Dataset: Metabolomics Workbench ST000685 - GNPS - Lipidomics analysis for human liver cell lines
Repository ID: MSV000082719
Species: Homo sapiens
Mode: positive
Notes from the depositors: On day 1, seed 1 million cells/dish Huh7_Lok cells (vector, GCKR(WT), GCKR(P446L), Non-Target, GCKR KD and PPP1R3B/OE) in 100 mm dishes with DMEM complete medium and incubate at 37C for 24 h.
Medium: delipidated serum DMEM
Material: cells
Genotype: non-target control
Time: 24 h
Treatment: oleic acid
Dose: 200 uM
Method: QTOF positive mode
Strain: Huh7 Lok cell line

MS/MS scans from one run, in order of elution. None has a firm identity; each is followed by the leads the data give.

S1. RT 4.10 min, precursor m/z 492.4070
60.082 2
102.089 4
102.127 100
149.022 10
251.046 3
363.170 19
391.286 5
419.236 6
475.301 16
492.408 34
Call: Low-mass fragments fit 102.127 C6H16N+. Ranked ion formulas (unconfirmed): C30H54NO4+, score 0.40.

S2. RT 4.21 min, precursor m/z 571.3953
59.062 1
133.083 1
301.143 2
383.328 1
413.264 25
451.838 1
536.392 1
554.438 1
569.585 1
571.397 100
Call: Best ion formula, uncertain: C33H56NaO6+. Estimated probability 0.59.
Peak assignments: 571.397 C33H56NaO6+ precursor | 413.264 C24H38NaO4+ | 301.143 C18H21O4+
Ranked candidates for C33H56O6 [M+Na]+: CCCCCCCCC(=O)OC1CCC2(C)C(C1)CC(O)C1C2CC(O)C2(C)C(C(C)CCC(=O)O)CCC12 (41%) | other (59%)

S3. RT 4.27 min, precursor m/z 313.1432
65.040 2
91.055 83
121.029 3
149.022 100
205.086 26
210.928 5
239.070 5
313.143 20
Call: [M+H]+ of C19H20O4; a weak lead is Benzyl butyl phthalate, CCCCOC(=O)c1ccccc1C(=O)OCc1ccccc1 or something close to it. Class: Benzene and substituted derivatives. Estimated probability 0.51.
Peak assignments: 313.143 C19H21O4+ precursor | 239.070 C15H11O3+ (loss of C4H10O) | 205.086 C12H13O3+ | 149.022 C8H5O3+ | 91.055 C7H7+
Ranked candidates for C19H20O4 [M+H]+: Benzyl butyl phthalate, CCCCOC(=O)c1ccccc1C(=O)OCc1ccccc1 (51%) | other (49%)

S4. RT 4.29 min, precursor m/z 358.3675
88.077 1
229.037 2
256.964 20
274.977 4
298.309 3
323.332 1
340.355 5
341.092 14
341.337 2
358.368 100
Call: Best ion formula, uncertain: C22H48NO2+.

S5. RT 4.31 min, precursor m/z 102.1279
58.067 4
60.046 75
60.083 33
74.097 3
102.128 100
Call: Best ion formula, uncertain: C6H16N+.

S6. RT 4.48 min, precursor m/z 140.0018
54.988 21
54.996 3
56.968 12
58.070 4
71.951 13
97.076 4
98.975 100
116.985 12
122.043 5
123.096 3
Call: Reads as inorganic or metal-containing ion. Estimated probability 0.80.

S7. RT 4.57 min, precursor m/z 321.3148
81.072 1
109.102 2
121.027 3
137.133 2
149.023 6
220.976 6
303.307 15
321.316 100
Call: The ion is C22H41O+. A better scan would help confirm this.

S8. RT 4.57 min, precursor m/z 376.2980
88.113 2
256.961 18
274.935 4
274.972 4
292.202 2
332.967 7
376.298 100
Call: The ion is C22H43KNO+. Another ion of the same compound would help confirm this.

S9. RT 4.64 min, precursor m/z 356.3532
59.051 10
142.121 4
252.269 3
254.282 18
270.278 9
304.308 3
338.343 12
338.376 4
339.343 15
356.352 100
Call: Best ion formula, uncertain: C22H46NO2+.

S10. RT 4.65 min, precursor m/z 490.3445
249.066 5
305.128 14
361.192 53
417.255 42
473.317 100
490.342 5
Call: Best ion formula, uncertain: C29H49NO3P+. Class: Benzene and substituted derivatives. Estimated probability 0.78.
Peak assignments: 490.342 C29H49NO3P+ precursor | 473.317 C29H46O3P+ (loss of NH3) | 417.255 C25H38O3P+ (loss of C4H11N) | 361.192 C21H30O3P+ | 305.128 C17H22O3P+ | 249.066 C13H14O3P+
Ranked candidates for C29H45O3P [M+NH4]+: bis(2,4-ditert-butylphenyl) methyl phosphite, COP(Oc1ccc(C(C)(C)C)cc1C(C)(C)C)Oc1ccc(C(C)(C)C)cc1C(C)(C)C (30%) | CC(C)(C)c1ccc(OP(C)(=O)Oc2ccc(C(C)(C)C)cc2C(C)(C)C)c(C(C)(C)C)c1 (11%) | other (59%)

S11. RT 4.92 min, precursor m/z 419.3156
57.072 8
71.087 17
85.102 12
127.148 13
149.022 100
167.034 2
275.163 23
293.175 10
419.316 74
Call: Likely Diisononyl phthalate, CC(C)CCCCCCOC(=O)c1ccccc1C(=O)OCCCCCCC(C)C or a close isomer (C26H42O4, [M+H]+). Class: Benzene and substituted derivatives. Estimated probability 0.76.
Peak assignments: 419.316 C26H43O4+ precursor | 293.175 C17H25O4+ | 275.163 C17H23O3+ | 149.022 C8H5O3+ | 127.148 C9H19+ | 85.102 C6H13+
Ranked candidates for C26H42O4 [M+H]+: Diisononyl phthalate, CC(C)CCCCCCOC(=O)c1ccccc1C(=O)OCCCCCCC(C)C (76%) | Bis(3,5,5-trimethylhexyl) phthalate, CC(CCOC(=O)c1ccccc1C(=O)OCCC(C)CC(C)(C)C)CC(C)(C)C (8%) | other (16%)

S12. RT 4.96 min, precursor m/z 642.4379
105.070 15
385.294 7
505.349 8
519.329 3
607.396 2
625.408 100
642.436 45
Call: Best ion formula, uncertain: C38H60NO7+. Estimated probability 0.51.
Peak assignments: 642.436 C38H60NO7+ precursor | 625.408 C38H57O7+ (loss of NH3) | 505.349 C30H49O6+ | 385.294 C22H41O5+ | 105.070 C8H9+
Ranked candidates for C38H56O7 [M+NH4]+: CCCCCCCCCCCCCCCC(=O)OCC(O)C1OC(c2ccc(C)cc2)OC2COC(c3ccc(C)cc3)OC21 (in silico) (10%) | other (90%)

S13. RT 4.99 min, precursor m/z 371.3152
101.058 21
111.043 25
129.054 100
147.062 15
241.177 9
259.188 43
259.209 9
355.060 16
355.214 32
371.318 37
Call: Likely Di(2-ethylhexyl) adipate, CCCCC(CC)COC(=O)CCCCC(=O)OCC(CC)CCCC (C22H42O4, [M+H]+). Class: Fatty Acyls. A better scan would help confirm this. Estimated probability 0.84.
Peak assignments: 371.318 C22H43O4+ precursor | 259.188 C14H27O4+ (*OC(=O)CCCCC(=O)OCC(CC)CCCC) | 129.054 C6H9O3+ | 111.043 C6H7O2+ | 101.058 C5H9O2+
Ranked candidates for C22H42O4 [M+H]+: Di(2-ethylhexyl) adipate, CCCCC(CC)COC(=O)CCCCC(=O)OCC(CC)CCCC (84%) | Dioctyl adipate, CCCCCCCCOC(=O)CCCCC(=O)OCCCCCCCC (3%) | other (13%)

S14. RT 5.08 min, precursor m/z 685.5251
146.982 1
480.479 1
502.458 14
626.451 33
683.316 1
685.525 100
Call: C36H75N2NaO6P+; most likely C36H75N2O6P as [M+Na]+. No structure assigned. Class: Sphingolipids. Estimated probability 0.93.
Peak assignments: 685.525 C36H75N2NaO6P+ precursor | 626.451 C33H66NNaO6P+ (loss of C3H9N) | 146.982 C2H5NaO4P+

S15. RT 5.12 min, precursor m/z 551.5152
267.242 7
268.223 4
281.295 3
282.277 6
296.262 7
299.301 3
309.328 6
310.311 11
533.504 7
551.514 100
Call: Best ion formula, uncertain: C34H67N2O3+. Estimated probability 0.67.
Peak assignments: 551.514 C34H67N2O3+ precursor | 533.504 C34H65N2O2+ (loss of H2O) | 310.311 C20H40NO+ | 282.277 C18H36NO+ | 281.295 C18H37N2+ | 267.242 C16H31N2O+

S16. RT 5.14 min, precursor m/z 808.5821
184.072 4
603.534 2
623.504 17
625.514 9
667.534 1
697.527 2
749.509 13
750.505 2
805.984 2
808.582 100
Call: Tentatively the lipid PC 38:5 (C46H82NO8P, [M+H]+). Estimated probability 0.69.
Peak assignments: 808.582 C46H83NO8P+ precursor | 750.505 C42H73NO8P+ (loss of C4H10) | 749.509 C43H74O8P+ (loss of C3H9N) | 697.527 C44H74O4P+ | 603.534 C39H71O4+ | 184.072 C5H15NO4P+

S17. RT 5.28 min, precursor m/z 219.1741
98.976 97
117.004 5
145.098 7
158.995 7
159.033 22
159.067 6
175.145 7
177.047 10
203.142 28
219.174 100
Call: The ion is C15H23O+. A better scan would help confirm this. Some main peaks are unassigned, so the spectrum may be mixed.

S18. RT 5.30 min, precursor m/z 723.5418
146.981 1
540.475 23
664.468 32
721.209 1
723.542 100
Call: Tentatively the lipid SM 34:2;O2 (C39H77N2O6P, [M+Na]+). Estimated probability 0.55.
Peak assignments: 723.542 C39H77N2NaO6P+ precursor | 664.468 C36H68NNaO6P+ (loss of C3H9N)

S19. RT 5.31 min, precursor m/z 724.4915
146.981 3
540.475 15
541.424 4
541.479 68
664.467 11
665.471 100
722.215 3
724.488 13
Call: Best ion formula, uncertain: C38H72NNaO8P+. Estimated probability 0.69.
Peak assignments: 724.488 C38H72NNaO8P+ precursor | 541.479 C33H65O5+

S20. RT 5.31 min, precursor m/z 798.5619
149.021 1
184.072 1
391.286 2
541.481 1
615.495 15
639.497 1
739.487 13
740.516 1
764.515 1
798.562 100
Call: Likely the lipid PC 34:1;O (C42H82NO9P, [M+Na]+). Estimated probability 0.80.
Peak assignments: 798.562 C42H82NNaO9P+ precursor | 739.487 C39H73NaO9P+ (loss of C3H9N) | 541.481 C33H65O5+ | 391.286 C27H37NO+• | 149.021 C6H6NaO3+

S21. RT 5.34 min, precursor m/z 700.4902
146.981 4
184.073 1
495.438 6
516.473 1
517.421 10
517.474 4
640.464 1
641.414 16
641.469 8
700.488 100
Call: Tentatively the lipid PC 28:0 (C36H72NO8P, [M+Na]+). Estimated probability 0.63.
Peak assignments: 700.488 C36H72NNaO8P+ precursor | 641.414 C33H63NaO8P+ (loss of C3H9N) | 640.464 C34H68NNaO6P+ (loss of C2H4O2) | 517.474 C31H66O3P+ | 146.981 C2H5NaO4P+

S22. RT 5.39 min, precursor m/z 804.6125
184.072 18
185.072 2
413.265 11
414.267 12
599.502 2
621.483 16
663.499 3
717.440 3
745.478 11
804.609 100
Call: Tentatively the lipid PC 36:1;O (C44H86NO9P, [M+H]+). A better scan would help confirm this. Estimated probability 0.66.
Peak assignments: 804.609 C44H87NO9P+ precursor | 621.483 C34H70O7P+ | 184.072 C5H15NO4P+

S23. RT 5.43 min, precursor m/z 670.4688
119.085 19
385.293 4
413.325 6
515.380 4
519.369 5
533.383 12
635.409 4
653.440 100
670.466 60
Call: C40H64NO7+; most likely C40H60O7 as [M+NH4]+. No structure assigned. Estimated probability 0.79.
Peak assignments: 670.466 C40H64NO7+ precursor | 653.440 C40H61O7+ (loss of NH3) | 533.383 C32H53O6+ | 413.325 C24H45O5+ | 119.085 C9H11+
Ranked candidates for C40H60O7 [M+NH4]+: CCCCCCCCCCCCCCCCCC(=O)OCC(O)C1OC(c2ccc(C)cc2)OC2COC(c3ccc(C)cc3)OC21 (30%) | CCCCCCCCCCCCCCCCCC(=O)OCC(O)C1OC(c2ccc(C)c(C)c2)OC2COC(c3ccccc3)OC21 (in silico) (3%) | CCCCCCCCCCCCCCCC(=O)OCC(O)C1OC(c2ccc(CC)cc2)OC2COC(c3ccc(CC)cc3)OC21 (in silico) (3%) | other (64%)

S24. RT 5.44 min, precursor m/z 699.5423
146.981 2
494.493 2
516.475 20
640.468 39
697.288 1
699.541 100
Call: C37H77N2NaO6P+; most likely C37H77N2O6P as [M+Na]+. No structure assigned. Estimated probability 0.96.
Peak assignments: 699.541 C37H77N2NaO6P+ precursor | 640.468 C34H68NNaO6P+ (loss of C3H9N) | 494.493 C32H64NO2+ | 146.981 C2H5NaO4P+

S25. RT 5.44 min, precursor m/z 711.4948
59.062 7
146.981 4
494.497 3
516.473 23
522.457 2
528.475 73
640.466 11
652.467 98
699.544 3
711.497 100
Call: Best ion formula, uncertain: C42H67N2O7+. Another ion of the same compound would help confirm this. Estimated probability 0.83.
Peak assignments: 711.497 C42H67N2O7+ precursor | 652.467 C41H64O6+• | 640.466 C40H64O6+• | 528.475 C35H62NO2+

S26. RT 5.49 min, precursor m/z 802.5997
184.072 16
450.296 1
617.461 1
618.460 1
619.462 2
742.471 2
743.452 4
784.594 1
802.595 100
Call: Best ion formula, uncertain: C44H85NO9P+. Estimated probability 0.64.
Peak assignments: 802.595 C44H85NO9P+ precursor | 450.296 C22H45NO6P+ | 184.072 C5H15NO4P+

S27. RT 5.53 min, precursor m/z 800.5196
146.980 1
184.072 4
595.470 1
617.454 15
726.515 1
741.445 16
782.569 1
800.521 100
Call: Tentatively the lipid PC 36:6 (C44H76NO8P, [M+Na]+). Estimated probability 0.60.
Peak assignments: 800.521 C44H76NNaO8P+ precursor | 741.445 C41H67NaO8P+ (loss of C3H9N) | 146.980 C2H5NaO4P+

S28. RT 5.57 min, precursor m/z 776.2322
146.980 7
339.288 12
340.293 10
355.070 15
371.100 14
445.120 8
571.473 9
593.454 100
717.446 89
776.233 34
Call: Reads as siloxane background ion. A better scan would help confirm this. Estimated probability 0.93.

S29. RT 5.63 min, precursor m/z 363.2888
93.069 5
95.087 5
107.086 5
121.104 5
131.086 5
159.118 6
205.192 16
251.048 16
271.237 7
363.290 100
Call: Best ion formula, uncertain: C23H39O3+.

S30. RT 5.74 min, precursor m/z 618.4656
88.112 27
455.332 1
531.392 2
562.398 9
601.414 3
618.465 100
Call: Tentatively the lipid LPC O-24:0 (C32H68NO6P, [M+Na]+). What was isolated is the M+2 isotope of that ion. Estimated probability 0.50.
